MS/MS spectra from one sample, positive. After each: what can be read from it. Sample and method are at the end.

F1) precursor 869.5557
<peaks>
459.2167 / 10%
460.2272 / 8% C32H30NO2+
461.2372 / 6%
492.2522 / 2%
505.2213 / 3%
519.2387 / 5% C32H31N4O3+
533.2549 / 100% C33H33N4O3+
591.2557 / 4%
592.2682 / 35% C35H36N4O5+•
593.2764 / 99% C35H37N4O5+
869.5566 / 70% precursor
</peaks>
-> Tentative composition C55H73N4O5+. (p = 0.51). Eluted at 749 s.
Possible structures for C55H72N4O5 [M+H]+ (probability): C=Cc1c(C)c2cc3nc(c4c5[nH]c(cc6nc(cc1[nH]2)C(C)=C6CC)c(C)c5C(=O)C4C(=O)OC)C(CCC(=O)OCC=C(C)CCC=C(C)CCCC(C)CCCC(C)C)C3C (in silico) (0.13); not listed (0.87)

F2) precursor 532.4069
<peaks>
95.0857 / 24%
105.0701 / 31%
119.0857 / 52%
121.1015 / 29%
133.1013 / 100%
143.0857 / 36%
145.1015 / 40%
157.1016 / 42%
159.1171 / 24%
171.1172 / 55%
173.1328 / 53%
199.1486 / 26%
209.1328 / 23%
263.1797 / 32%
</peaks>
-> Small ions: 173.1328 C13H17+, 171.1172 C13H15+, 159.1171 C12H15+, 157.1016 C12H13+, 145.1015 C11H13+, 143.0857 C11H11+, 133.1013 C10H13+, 121.1015 C9H13+, 119.0857 C9H11+, 105.0701 C8H9+, 95.0857 C7H11+. No confident formula. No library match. Eluted at 773 s.

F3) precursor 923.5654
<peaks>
522.2027 / 3%
537.2266 / 100%
581.2164 / 4%
613.2424 / 11% C35H34N4NaO5+
645.2689 / 29%
923.5664 / 24% precursor
</peaks>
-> C56H76N4NaO6+; most likely C56H76N4O6 as [M+Na]+. No structure assigned. Class: Tetrapyrroles and derivatives. This ion alone may not settle the call. (p = 0.88). Eluted at 787 s.

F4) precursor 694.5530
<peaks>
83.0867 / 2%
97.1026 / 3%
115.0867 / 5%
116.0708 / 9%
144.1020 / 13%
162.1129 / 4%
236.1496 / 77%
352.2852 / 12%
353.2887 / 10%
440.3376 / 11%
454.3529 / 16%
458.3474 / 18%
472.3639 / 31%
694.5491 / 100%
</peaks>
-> Small ions: 144.1020 C7H14NO2+, 116.0708 C5H10NO2+, 115.0867 C5H11N2O+. No confident formula. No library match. Eluted at 785 s.

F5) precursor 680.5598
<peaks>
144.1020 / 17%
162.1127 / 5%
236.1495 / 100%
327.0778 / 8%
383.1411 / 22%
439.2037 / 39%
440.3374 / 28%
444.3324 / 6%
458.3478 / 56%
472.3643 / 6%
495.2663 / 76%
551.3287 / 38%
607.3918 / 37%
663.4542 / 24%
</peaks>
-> Small ions: 162.1127 C7H16NO3+, 144.1020 C7H14NO2+. No confident formula. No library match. Eluted at 744 s.

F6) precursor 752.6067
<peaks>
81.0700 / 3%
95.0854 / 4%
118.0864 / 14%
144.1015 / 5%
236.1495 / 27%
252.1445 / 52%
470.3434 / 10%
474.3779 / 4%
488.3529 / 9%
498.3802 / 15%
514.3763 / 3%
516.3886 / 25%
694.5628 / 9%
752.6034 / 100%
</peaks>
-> Ranked ion formulas (unconfirmed): C44H82NO8+ (score 0.64, explains 83%). If right, neutral C44H81NO8, [M+H]+. Assuming C44H82NO8+: fragment formulas: 694.5628 C41H76NO7+, 516.3886 C28H54NO7+, 514.3763 C28H52NO7+, 498.3802 C28H52NO6+, 474.3779 C26H52NO6+, 252.1445 C10H22NO6+, 236.1495 C10H22NO5+, 144.1015 C7H14NO2+, 118.0864 C5H12NO2+, 95.0854 C7H11+, 81.0700 C6H9+. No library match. Eluted at 773 s.

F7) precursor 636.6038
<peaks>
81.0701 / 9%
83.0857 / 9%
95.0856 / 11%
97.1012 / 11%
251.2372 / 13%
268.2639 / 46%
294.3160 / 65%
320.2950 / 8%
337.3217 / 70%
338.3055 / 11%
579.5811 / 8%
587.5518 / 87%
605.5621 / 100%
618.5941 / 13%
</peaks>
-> Precursor loses H2O to 618.5941, CH5N to 605.5621. Ranked ion formulas (unconfirmed): C39H78N3O3+ (score 0.88, explains 100%). If right, neutral C39H77N3O3, [M+H]+. Assuming C39H78N3O3+: main product ions: 618.5941 C39H76N3O2+, 605.5621 C38H73N2O3+, 587.5518 C38H71N2O2+, 579.5811 C37H75N2O2+, 338.3055 C21H40NO2+, 337.3217 C21H41N2O+, 320.2950 C21H38NO+, 294.3160 C20H40N+, 268.2639 C17H34NO+, 251.2372 C17H31O+, 97.1012 C7H13+, 95.0856 C7H11+, 83.0857 C6H11+, 81.0701 C6H9+. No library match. Eluted at 786 s.

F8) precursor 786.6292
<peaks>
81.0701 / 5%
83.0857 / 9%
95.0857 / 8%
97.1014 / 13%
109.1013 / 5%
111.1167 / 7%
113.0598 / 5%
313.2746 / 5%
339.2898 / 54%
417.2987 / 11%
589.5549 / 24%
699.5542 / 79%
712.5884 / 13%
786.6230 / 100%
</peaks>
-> Small ions: 113.0598 C6H9O2+, 111.1167 C8H15+, 109.1013 C8H13+, 97.1014 C7H13+, 95.0857 C7H11+, 83.0857 C6H11+, 81.0701 C6H9+. No confident formula. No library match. Eluted at 803 s.

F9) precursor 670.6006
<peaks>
84.0446 / 34% C4H6NO+
91.9034 / 3%
96.0443 / 4% C5H6NO+
97.0286 / 7% C5H5O2+
114.0552 / 25% C5H8NO2+
126.0551 / 100% C6H8NO2+
144.1026 / 4%
156.0657 / 54% C7H10NO3+
174.0764 / 79% C7H12NO4+
236.1495 / 7% C10H22NO5+
432.3674 / 4%
442.3510 / 3%
446.3854 / 36% C25H52NO5+
670.6007 / 50% precursor
</peaks>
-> Tentative composition C40H80NO6+. A better scan would help confirm this. (p = 0.82). Eluted at 804 s.

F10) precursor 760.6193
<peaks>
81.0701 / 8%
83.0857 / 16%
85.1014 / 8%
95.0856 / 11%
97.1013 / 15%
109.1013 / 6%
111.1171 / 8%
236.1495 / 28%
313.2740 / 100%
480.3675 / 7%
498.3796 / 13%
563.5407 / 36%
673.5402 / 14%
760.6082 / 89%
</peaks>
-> Small ions: 111.1171 C8H15+, 109.1013 C8H13+, 97.1013 C7H13+, 95.0856 C7H11+, 85.1014 C6H13+, 83.0857 C6H11+, 81.0701 C6H9+. No confident formula. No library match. Eluted at 803 s.

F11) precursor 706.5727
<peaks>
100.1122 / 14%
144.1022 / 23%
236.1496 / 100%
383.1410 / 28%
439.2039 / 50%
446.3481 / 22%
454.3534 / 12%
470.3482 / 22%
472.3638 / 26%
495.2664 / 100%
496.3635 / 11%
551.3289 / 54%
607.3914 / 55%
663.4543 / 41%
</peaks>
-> Small ions: 144.1022 C7H14NO2+, 100.1122 C6H14N+. No confident formula. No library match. Eluted at 745 s.

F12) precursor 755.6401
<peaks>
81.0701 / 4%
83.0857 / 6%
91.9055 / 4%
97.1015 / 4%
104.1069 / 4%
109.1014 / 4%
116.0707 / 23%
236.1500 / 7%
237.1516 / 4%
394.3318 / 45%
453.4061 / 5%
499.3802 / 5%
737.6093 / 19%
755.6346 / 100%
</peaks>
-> Small ions: 116.0707 C5H10NO2+, 109.1014 C8H13+, 104.1069 C5H14NO+, 97.1015 C7H13+, 83.0857 C6H11+, 81.0701 C6H9+. No confident formula. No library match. Eluted at 762 s.

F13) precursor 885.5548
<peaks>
474.2082 / 3%
475.2116 / 4%
503.2431 / 2%
519.2427 / 3%
547.2346 / 100% C33H31N4O4+
549.2505 / 2%
579.2591 / 4% C34H35N4O5+
606.2468 / 4%
607.2561 / 69% C35H35N4O6+
609.2692 / 4%
857.5492 / 2%
885.5545 / 17% precursor
</peaks>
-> Tentatively Pheophytin-b, C=Cc1c(C)c2cc3nc(c4c5[nH]c(cc6nc(cc1[nH]2)C(C=O)=C6CC)c(C)c5C(=O)C4C(=O)OC)C(CCC(=O)OCC=C(C)CCCC(C)CCCC(C)CCCC(C)C)C3C or a related isomer (C55H72N4O6, [M+H]+). Class: Tetrapyrroles and derivatives. (p = 0.51). Eluted at 804 s.
Possible structures for C55H72N4O6 [M+H]+ (probability): Pheophytin-b, C=Cc1c(C)c2cc3nc(c4c5[nH]c(cc6nc(cc1[nH]2)C(C=O)=C6CC)c(C)c5C(=O)C4C(=O)OC)C(CCC(=O)OCC=C(C)CCCC(C)CCCC(C)CCCC(C)C)C3C (0.38); not listed (0.62)

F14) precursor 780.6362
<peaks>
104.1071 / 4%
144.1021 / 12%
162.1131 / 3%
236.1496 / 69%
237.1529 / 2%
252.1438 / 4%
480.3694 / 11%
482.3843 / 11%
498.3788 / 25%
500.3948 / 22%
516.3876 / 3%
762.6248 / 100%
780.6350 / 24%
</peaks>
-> Precursor loses H2O to 762.6248. Small ions: 144.1021 C7H14NO2+. No confident formula. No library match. Eluted at 746 s.

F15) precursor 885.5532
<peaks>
447.2176 / 3%
473.1969 / 5%
474.2052 / 3%
475.2116 / 3%
519.2429 / 3%
547.2344 / 100% C33H31N4O4+
579.2603 / 3%
606.2479 / 19% C35H34N4O6+•
607.2557 / 78% C35H35N4O6+
885.5527 / 21% precursor
</peaks>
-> C55H73N4O6+; most likely C55H72N4O6 as [M+H]+. No structure assigned. Class: Tetrapyrroles and derivatives. (p = 0.84). Eluted at 752 s.
Possible structures for C55H72N4O6 [M+H]+ (probability): Pheophytin-b, C=Cc1c(C)c2cc3nc(c4c5[nH]c(cc6nc(cc1[nH]2)C(C=O)=C6CC)c(C)c5C(=O)C4C(=O)OC)C(CCC(=O)OCC=C(C)CCCC(C)CCCC(C)CCCC(C)C)C3C (0.58); not listed (0.42)

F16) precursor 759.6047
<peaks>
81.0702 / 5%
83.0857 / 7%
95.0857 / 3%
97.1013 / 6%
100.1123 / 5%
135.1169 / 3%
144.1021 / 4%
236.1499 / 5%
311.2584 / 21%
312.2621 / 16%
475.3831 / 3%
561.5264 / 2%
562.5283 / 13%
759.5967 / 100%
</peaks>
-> Small ions: 144.1021 C7H14NO2+, 135.1169 C10H15+, 100.1123 C6H14N+, 97.1013 C7H13+, 95.0857 C7H11+, 83.0857 C6H11+, 81.0702 C6H9+. No confident formula. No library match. Eluted at 745 s.

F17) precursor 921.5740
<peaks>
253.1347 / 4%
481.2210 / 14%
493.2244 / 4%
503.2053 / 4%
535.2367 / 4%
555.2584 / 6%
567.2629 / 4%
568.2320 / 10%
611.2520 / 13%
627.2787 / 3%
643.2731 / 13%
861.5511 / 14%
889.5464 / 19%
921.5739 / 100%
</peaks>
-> Precursor loses CH4O to 889.5464, C2H4O2 to 861.5511. No confident formula. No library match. Eluted at 744 s.

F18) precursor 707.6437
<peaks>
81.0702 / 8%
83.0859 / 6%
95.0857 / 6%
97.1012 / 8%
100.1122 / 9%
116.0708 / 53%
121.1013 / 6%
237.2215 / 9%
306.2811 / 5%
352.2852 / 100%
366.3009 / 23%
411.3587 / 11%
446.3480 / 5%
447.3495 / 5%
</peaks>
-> Small ions: 121.1013 C9H13+, 116.0708 C5H10NO2+, 100.1122 C6H14N+, 97.1012 C7H13+, 95.0857 C7H11+, 83.0859 C6H11+, 81.0702 C6H9+. No confident formula. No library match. Eluted at 733 s.

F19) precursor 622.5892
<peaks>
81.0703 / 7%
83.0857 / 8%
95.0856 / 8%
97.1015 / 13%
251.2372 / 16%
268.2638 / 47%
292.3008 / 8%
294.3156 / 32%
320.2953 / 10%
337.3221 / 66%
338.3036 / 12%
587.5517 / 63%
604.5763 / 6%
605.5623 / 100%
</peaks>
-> Precursor loses NH3 to 605.5623, H2O + NH3 to 587.5517. Ranked ion formulas (unconfirmed): C38H76N3O3+ (score 0.89, explains 96%). If right, neutral C38H75N3O3, [M+H]+. Assuming C38H76N3O3+: fragment formulas: 605.5623 C38H73N2O3+, 604.5763 C38H74N3O2+, 587.5517 C38H71N2O2+, 337.3221 C21H41N2O+, 320.2953 C21H38NO+, 294.3156 C20H40N+, 292.3008 C20H38N+, 268.2638 C17H34NO+, 251.2372 C17H31O+, 97.1015 C7H13+, 95.0856 C7H11+, 83.0857 C6H11+, 81.0703 C6H9+. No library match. Eluted at 780 s.

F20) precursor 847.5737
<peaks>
395.2235 / 3%
423.2179 / 14%
451.2502 / 5%
481.2214 / 4%
495.2391 / 10% C30H31N4O3+
496.2475 / 7%
509.2549 / 4%
541.2817 / 7% C32H37N4O4+
568.2680 / 24% C33H36N4O5+•
569.2763 / 100% C33H37N4O5+
847.5745 / 69% precursor
</peaks>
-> C53H75N4O5+; most likely C53H74N4O5 as [M+H]+. No structure assigned. A better scan would help confirm this. (p = 0.75). Eluted at 747 s.

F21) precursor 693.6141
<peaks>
81.0702 / 2% C6H9+
83.0857 / 4% C6H11+
95.0856 / 2% C7H11+
97.1013 / 3% C7H13+
116.0707 / 21% C5H10NO2+
121.1013 / 2% C9H13+
135.1167 / 2% C10H15+
237.2213 / 3% C16H29O+
306.2792 / 2% C20H36NO+
350.2695 / 5% C21H36NO3+
352.2851 / 42% C21H38NO3+
380.3169 / 2% C23H42NO3+
411.3584 / 5% C24H47N2O3+
693.6141 / 100% precursor
</peaks>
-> C42H81N2O5+; most likely C42H80N2O5 as [M+H]+. No structure assigned. Class: Carboxylic acids and derivatives. A better scan would help confirm this. (p = 0.86). Eluted at 802 s.
Possible structures for C42H80N2O5 [M+H]+ (probability): CCCCCCCCC=CCCCCCCCC(=O)OC(CCCCCCCCCC)CCCCCCCC(=O)NC(CCCN)C(=O)O (0.12); CCCCCCCCC=CCCCCCCCC(=O)OC(CCCCCCCCCCCCCCCC)CC(=O)NC(CCCN)C(=O)O (in silico) (0.05); CCCCCCCCCCCCCCCC(CC(=O)NC(CCCN)C(=O)O)OC(=O)CCCCCCCCCC1CC1CCCCCC (0.04); not listed (0.79)

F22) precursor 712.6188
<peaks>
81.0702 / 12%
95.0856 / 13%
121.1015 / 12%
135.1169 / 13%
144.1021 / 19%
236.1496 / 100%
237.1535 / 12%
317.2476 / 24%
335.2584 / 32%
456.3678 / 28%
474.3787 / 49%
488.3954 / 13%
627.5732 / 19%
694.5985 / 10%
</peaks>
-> Small ions: 144.1021 C7H14NO2+, 135.1169 C10H15+, 121.1015 C9H13+, 95.0856 C7H11+, 81.0702 C6H9+. No confident formula. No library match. Eluted at 752 s.

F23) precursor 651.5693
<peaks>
84.0811 / 29% C5H10N+
95.0856 / 5% C7H11+
115.0868 / 36% C5H11N2O+
116.0708 / 26% C5H10NO2+
129.1023 / 88% C6H13N2O+
147.1129 / 8% C6H15N2O2+
351.3026 / 8%
366.3004 / 6% C22H40NO3+
369.3127 / 6% C21H41N2O3+
379.3330 / 7% C23H43N2O2+
383.3292 / 6%
397.3423 / 21% C23H45N2O3+
415.3549 / 5% C23H47N2O4+
651.5679 / 100% precursor
</peaks>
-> C39H75N2O5+; most likely C39H74N2O5 as [M+H]+. No structure assigned. Class: Carboxylic acids and derivatives. (p = 0.97). Eluted at 779 s.
Possible structures for C39H74N2O5 [M+H]+ (probability): CCCCCCC=CCCCCCCCC(=O)OC(CCCCCCCCC)CCCCCCCC(=O)NC(CCCN)C(=O)O (0.19); CCCCCCC=CCCCCCCCC(=O)OC(CCCCCCCCCCCCCCC)CC(=O)NC(CCCN)C(=O)O (in silico) (0.04); CCCCCCCC=CCCCCCCCC(=O)OC(CCCCCCCC)CCCCCCCC(=O)NC(CCCN)C(=O)O (0.04); not listed (0.73)

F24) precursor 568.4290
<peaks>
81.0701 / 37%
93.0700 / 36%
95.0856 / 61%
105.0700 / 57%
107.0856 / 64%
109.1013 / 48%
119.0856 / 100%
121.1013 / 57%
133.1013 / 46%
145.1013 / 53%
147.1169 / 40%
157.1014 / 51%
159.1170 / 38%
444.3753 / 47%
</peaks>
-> Small ions: 159.1170 C12H15+, 157.1014 C12H13+, 147.1169 C11H15+, 145.1013 C11H13+, 133.1013 C10H13+, 121.1013 C9H13+, 119.0856 C9H11+, 109.1013 C8H13+, 107.0856 C8H11+, 105.0700 C8H9+, 95.0856 C7H11+, 93.0700 C7H9+, 81.0701 C6H9+. No confident formula. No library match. Eluted at 739 s.

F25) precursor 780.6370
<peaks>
95.0855 / 2%
100.0759 / 4% C5H10NO+
104.1070 / 2%
118.0864 / 19% C5H12NO2+
160.0969 / 2%
216.1233 / 3% C10H18NO4+
236.1496 / 3% C10H22NO5+
252.1445 / 64% C10H22NO6+
436.3785 / 4% C27H50NO3+
454.3889 / 7% C27H52NO4+
498.3795 / 29% C28H52NO6+
516.3899 / 47% C28H54NO7+
693.5071 / 4%
780.6360 / 100% precursor
</peaks>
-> Tentative composition C46H86NO8+. (p = 0.62). Eluted at 797 s.

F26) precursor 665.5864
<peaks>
81.0702 / 4% C6H9+
83.0858 / 4% C6H11+
95.0857 / 4% C7H11+
97.1016 / 4% C7H13+
115.0868 / 36% C5H11N2O+
116.0708 / 22% C5H10NO2+
144.1021 / 3% C7H14NO2+
161.1283 / 6% C7H17N2O2+
324.2538 / 20% C19H34NO3+
365.3168 / 8% C22H41N2O2+
366.3004 / 6% C22H40NO3+
383.3267 / 8% C22H43N2O3+
411.3562 / 9%
665.5847 / 100% precursor
</peaks>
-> Tentatively CCCCCCCCCC=CCCCCCCCCCC(=O)OC(CCCCCC)CCCCCCC(=O)NC(CCCN)C(=O)O or a related isomer (C40H76N2O5, [M+H]+). Class: Carboxylic acids and derivatives. (p = 0.52). Eluted at 768 s.

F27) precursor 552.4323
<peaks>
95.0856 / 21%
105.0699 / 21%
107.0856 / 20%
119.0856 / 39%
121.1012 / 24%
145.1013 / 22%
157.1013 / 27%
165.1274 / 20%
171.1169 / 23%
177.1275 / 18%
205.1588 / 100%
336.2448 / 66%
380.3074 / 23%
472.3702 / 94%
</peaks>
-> Small ions: 171.1169 C13H15+, 165.1274 C11H17O+, 157.1013 C12H13+, 145.1013 C11H13+, 121.1012 C9H13+, 119.0856 C9H11+, 107.0856 C8H11+, 105.0699 C8H9+, 95.0856 C7H11+. No confident formula. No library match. Eluted at 782 s.

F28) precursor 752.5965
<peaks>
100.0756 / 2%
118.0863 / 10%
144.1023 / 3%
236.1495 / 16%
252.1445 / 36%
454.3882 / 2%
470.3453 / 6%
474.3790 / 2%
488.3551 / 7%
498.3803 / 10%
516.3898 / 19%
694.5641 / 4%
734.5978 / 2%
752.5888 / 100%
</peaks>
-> Small ions: 144.1023 C7H14NO2+, 118.0863 C5H12NO2+, 100.0756 C5H10NO+. No confident formula. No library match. Eluted at 769 s.

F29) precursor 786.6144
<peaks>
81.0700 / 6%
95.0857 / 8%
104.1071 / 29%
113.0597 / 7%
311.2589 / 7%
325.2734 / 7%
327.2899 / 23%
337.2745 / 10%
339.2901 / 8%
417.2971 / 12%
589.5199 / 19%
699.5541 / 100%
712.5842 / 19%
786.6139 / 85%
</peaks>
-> Small ions: 113.0597 C6H9O2+, 104.1071 C5H14NO+, 95.0857 C7H11+, 81.0700 C6H9+. Often a marker: 104.1071 (choline); isomers are possible. No confident formula. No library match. Eluted at 738 s.

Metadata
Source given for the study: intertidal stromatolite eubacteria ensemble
Acquired on: Q Exactive
Preparation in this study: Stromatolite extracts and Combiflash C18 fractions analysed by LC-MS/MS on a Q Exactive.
Sample metadata: flag: 7; setting: intertidal pool; material: stromatolite
Project: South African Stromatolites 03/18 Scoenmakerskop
